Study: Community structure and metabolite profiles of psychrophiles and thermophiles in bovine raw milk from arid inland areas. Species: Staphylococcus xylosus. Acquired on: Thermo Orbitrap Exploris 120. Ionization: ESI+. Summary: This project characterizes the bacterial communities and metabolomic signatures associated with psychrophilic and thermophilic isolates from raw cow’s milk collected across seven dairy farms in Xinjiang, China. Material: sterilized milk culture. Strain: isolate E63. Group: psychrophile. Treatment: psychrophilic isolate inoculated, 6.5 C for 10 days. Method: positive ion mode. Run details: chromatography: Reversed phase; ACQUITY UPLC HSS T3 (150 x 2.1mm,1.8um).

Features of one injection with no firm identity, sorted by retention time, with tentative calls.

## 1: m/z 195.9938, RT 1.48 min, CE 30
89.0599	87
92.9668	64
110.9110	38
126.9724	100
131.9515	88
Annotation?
Likely inorganic or metal-containing ion.

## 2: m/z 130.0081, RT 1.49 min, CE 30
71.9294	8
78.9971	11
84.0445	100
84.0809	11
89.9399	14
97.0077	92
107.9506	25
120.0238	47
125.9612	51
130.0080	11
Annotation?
No annotation. The spectrum may be mixed.

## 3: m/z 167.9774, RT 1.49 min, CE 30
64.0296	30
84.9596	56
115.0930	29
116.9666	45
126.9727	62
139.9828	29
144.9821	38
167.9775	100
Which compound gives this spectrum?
Likely inorganic or metal-containing ion.
